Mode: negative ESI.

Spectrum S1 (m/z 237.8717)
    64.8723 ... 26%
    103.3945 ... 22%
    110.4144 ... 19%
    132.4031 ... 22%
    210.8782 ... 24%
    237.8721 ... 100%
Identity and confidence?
Reads as inorganic or metal-containing ion. This scan alone may not settle the call. Confidence 0.78. Eluted at 0.5 min. Energy setting: 30.

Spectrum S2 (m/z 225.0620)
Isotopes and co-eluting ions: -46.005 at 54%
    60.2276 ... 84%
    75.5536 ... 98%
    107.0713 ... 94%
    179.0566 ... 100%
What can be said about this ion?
Composition C7H13O8-; not identified further. This scan alone may not settle the call. Confidence 0.95. Eluted at 0.5 min. Energy setting: 30.
Fragment ions: 107.0713 C4H11O3- (loss of C3H2O5) | 179.0566 C6H11O6- (loss of CH2O2)

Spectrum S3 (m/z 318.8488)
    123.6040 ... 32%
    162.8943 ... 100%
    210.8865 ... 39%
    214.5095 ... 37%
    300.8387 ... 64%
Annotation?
Reads as inorganic or metal-containing ion. This scan alone may not settle the call. Confidence 0.78. Eluted at 0.5 min. Energy setting: 30.

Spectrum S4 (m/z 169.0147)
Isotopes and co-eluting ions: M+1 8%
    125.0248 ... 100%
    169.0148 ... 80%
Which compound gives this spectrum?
Likely formula C7H6O5 ([M-H]-, ion C7H5O5-). This scan alone may not settle the call. Confidence 0.92. Eluted at 0.5 min. Energy setting: 30.
Structure candidates for C7H6O5 [M-H]-, most likely first: Gallic acid, O=C(O)c1cc(O)c(O)c(O)c1: 30% | Phloroglucinol carboxylic acid, O=C(O)c1c(O)cc(O)cc1O: 21% | 4-hydroxy-2-methyl-6-oxopyran-3-carboxylic acid, Cc1oc(=O)cc(O)c1C(=O)O: 5% | 2,3,5-Trihydroxybenzoic acid, O=C(O)c1cc(O)cc(O)c1O: 3% | not listed: 41%
Fragment ions: 125.0248 C6H5O3- (loss of CO2) | 169.0148 C7H5O5- precursor

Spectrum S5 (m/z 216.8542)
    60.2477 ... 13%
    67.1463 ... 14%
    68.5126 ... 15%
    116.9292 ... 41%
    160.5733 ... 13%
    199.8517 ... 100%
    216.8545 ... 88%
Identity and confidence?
Reads as inorganic or metal-containing ion. Confidence 0.80. Eluted at 0.5 min. Energy setting: 30.

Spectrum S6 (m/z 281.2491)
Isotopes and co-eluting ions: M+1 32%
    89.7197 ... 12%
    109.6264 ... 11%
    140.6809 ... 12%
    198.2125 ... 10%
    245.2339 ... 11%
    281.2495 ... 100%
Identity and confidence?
Composition C18H33O2-; not identified further. This scan alone may not settle the call. Eluted at 0.5 min. Energy setting: 30.

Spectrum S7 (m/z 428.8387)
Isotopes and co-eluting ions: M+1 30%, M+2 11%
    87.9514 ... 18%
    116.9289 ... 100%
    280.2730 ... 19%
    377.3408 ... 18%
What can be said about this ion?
Reads as inorganic or metal-containing ion. Confidence 0.65. Eluted at 0.5 min. Energy setting: 30.

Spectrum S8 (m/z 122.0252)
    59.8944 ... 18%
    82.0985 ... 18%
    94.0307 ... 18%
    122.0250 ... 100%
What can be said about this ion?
Likely formula C6H5NO2 ([M-H]-, ion C6H4NO2-). Eluted at 0.5 min. Energy setting: 30.

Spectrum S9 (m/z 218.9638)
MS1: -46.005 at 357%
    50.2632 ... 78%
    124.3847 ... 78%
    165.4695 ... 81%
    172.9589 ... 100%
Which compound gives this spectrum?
Reads as inorganic or metal-containing ion. This scan alone may not settle the call. Confidence 0.78. Eluted at 0.6 min. Energy setting: 30.

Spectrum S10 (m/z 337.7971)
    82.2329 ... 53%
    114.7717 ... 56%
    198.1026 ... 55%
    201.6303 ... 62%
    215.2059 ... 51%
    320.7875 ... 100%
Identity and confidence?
Reads as inorganic or metal-containing ion. This scan alone may not settle the call. Confidence 0.78. Eluted at 0.4 min. Energy setting: 30.

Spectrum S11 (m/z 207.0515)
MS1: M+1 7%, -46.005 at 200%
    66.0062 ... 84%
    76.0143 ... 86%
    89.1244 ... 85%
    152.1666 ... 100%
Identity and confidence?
Ion formula probably C7H11O7-. Some main peaks are unassigned, so the spectrum may be mixed. Eluted at 0.5 min. Energy setting: 30.

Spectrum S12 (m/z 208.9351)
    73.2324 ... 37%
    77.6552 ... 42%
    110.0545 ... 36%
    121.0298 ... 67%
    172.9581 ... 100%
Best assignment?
Ion formula probably C5H3Cl2N2OS-. This scan alone may not settle the call. Some main peaks are unassigned, so the spectrum may be mixed. Eluted at 0.5 min. Energy setting: 30.

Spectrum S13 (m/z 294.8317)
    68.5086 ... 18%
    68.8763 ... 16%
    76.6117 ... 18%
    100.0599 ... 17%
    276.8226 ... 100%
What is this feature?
Reads as inorganic or metal-containing ion. This scan alone may not settle the call. Confidence 0.78. Eluted at 0.5 min. Energy setting: 30.

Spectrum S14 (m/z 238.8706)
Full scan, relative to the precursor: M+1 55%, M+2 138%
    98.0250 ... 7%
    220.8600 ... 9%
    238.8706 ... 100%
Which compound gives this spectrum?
Reads as inorganic or metal-containing ion. This scan alone may not settle the call. Confidence 0.78. Eluted at 0.5 min. Energy setting: 30.

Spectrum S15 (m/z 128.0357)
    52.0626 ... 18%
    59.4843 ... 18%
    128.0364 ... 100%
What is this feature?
Ion formula probably C5H6NO3-. This scan alone may not settle the call. Eluted at 0.5 min. Energy setting: 30.

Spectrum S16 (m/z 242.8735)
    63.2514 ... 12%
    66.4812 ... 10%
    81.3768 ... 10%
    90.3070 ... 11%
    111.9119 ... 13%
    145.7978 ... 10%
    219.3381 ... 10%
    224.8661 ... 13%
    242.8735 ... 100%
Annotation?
Reads as inorganic or metal-containing ion. This scan alone may not settle the call. Confidence 0.78. Eluted at 0.5 min. Energy setting: 30.

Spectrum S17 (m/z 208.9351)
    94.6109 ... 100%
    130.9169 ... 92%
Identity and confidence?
Ion formula probably C5H3Cl2N2OS-. This scan alone may not settle the call. Some main peaks are unassigned, so the spectrum may be mixed. Eluted at 0.5 min. Energy setting: 30.

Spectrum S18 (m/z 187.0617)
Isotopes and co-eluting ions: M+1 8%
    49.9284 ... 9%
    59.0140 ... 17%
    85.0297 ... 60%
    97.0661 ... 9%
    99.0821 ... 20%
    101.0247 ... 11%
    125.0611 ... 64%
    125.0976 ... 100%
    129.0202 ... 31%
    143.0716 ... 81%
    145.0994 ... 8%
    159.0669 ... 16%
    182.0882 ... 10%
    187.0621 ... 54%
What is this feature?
Likely formula C8H12O5 ([M-H]-, ion C8H11O5-). Confidence 0.78. Eluted at 0.5 min. Energy setting: 30.
Structure candidates for C8H12O5 [M-H]-, most likely first: 5-ethyl-5-hydroxy-2,2-dimethyl-1,3-dioxane-4,6-dione, CCC1(O)C(=O)OC(C)(C)OC1=O: 17% | 3-(2,2-dimethyl-5-oxo-1,3-dioxolan-4-yl)propanoic acid, CC1(C)OC(=O)C(CCC(=O)O)O1: 11% | not listed: 72%
Fragment ions: 59.0140 C2H3O2- (loss of C6H8O3) | 85.0297 C4H5O2- (loss of C4H6O3) | 97.0661 C6H9O- (loss of C2H2O4) | 99.0821 C6H11O- (loss of C2O4) | 101.0247 C4H5O3- (loss of C4H6O2) | 125.0611 C7H9O2- (loss of CH2O3) | 129.0202 C5H5O4- (loss of C3H6O) | 143.0716 C7H11O3- (loss of CO2) | 159.0669 C7H11O4- (loss of CO) | 187.0621 C8H11O5- precursor

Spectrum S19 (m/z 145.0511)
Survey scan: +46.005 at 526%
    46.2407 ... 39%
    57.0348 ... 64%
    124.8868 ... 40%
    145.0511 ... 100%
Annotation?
Composition C6H9O4-; not identified further. This scan alone may not settle the call. Eluted at 0.5 min. Energy setting: 30.

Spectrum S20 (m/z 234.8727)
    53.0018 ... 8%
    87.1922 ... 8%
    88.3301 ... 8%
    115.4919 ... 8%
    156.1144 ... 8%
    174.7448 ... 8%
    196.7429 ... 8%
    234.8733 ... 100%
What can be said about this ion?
Reads as inorganic or metal-containing ion. This scan alone may not settle the call. Confidence 0.78. Eluted at 0.5 min. Energy setting: 30.

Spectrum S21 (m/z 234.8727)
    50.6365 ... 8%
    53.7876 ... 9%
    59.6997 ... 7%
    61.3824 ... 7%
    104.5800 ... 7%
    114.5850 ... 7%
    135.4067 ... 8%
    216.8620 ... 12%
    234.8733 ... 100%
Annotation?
Reads as inorganic or metal-containing ion. This scan alone may not settle the call. Confidence 0.78. Eluted at 0.5 min. Energy setting: 30.

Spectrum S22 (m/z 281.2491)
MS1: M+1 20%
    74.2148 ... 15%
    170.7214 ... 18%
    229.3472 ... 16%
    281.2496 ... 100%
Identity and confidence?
Composition C18H33O2-; not identified further. This scan alone may not settle the call. Eluted at 0.6 min. Energy setting: 30.

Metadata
Instrument: Thermo Orbitrap Exploris 120
Sample metadata: method: negative ion mode; strain: isolate GR1; material: sterilized milk culture; treatment: thermophilic isolate inoculated, 55 C for 48 hours; group: thermophile; chromatography: Reversed phase; ACQUITY UPLC HSS T3 (150 x 2.1mm,1.8um)
Dataset: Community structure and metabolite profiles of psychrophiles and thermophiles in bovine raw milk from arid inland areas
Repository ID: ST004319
